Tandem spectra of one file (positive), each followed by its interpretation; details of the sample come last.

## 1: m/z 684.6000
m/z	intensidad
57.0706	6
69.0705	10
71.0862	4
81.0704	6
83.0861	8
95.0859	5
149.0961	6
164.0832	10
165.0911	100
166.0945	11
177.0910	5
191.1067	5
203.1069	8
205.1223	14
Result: By mass alone: 95.0859 C7H11+, 83.0861 C6H11+, 81.0704 C6H9+, 69.0705 C5H9+, 57.0706 C4H9+. No formula scored well. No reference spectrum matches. Elutes at 9.1 min.

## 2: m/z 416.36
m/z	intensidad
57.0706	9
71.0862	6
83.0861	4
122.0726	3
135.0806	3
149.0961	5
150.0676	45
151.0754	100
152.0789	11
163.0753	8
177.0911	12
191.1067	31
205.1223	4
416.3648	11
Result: By mass alone: 71.0862 C5H11+, 57.0706 C4H9+. No formula scored well. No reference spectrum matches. Elutes at 9.3 min.

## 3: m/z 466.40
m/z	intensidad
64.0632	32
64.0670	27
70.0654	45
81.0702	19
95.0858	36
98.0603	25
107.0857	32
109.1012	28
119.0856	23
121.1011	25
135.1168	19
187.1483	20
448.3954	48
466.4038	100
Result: By mass alone: 119.0856 C9H11+, 109.1012 C8H13+, 107.0857 C8H11+, 95.0858 C7H11+, 70.0654 C4H8N+. Commonly read as 70.0654 (proline immonium), though other structures fit. No formula scored well. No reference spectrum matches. Elutes at 9.2 min.

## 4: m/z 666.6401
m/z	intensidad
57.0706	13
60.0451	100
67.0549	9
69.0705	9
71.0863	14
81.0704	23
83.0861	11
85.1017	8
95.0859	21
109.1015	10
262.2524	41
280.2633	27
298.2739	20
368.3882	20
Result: By mass alone: 95.0859 C7H11+, 81.0704 C6H9+, 71.0863 C5H11+, 60.0451 C2H6NO+, 57.0706 C4H9+. No formula scored well. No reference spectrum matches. Elutes at 10.5 min.

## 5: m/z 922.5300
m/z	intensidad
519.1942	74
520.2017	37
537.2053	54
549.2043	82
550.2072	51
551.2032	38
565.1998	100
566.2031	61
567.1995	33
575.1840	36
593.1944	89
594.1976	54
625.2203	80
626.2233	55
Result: No formula scored well. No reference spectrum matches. Elutes at 10.9 min.

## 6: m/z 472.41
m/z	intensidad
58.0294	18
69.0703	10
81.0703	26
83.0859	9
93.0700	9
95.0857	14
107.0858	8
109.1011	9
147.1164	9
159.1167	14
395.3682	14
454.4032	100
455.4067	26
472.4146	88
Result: By mass alone: 109.1011 C8H13+, 95.0857 C7H11+, 81.0703 C6H9+, 69.0703 C5H9+, 58.0294 C2H4NO+. No formula scored well. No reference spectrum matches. Elutes at 10.3 min.

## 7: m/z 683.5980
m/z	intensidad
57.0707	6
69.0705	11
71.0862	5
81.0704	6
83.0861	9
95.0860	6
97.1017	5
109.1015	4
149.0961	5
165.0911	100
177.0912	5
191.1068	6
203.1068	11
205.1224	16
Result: By mass alone: 95.0860 C7H11+, 83.0861 C6H11+, 81.0704 C6H9+, 69.0705 C5H9+, 57.0707 C4H9+. No formula scored well. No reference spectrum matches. Elutes at 9.1 min.

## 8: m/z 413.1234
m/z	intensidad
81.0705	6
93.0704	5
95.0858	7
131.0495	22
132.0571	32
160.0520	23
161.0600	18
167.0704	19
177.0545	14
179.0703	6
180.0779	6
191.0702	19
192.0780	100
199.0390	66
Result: By mass alone: 95.0858 C7H11+, 81.0705 C6H9+. No formula scored well. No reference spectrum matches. Elutes at 9.1 min.

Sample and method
Species: Euphorbiaceae
Acquired on: Q-Exactive Plus
Preparation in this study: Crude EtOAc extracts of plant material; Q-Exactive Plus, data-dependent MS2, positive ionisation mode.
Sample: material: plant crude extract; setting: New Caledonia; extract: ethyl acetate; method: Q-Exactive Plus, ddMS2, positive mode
Dataset: New Caledonian Euphorbiaceae part1
Tags: euphorbiaceae, new-caledonia
MassIVE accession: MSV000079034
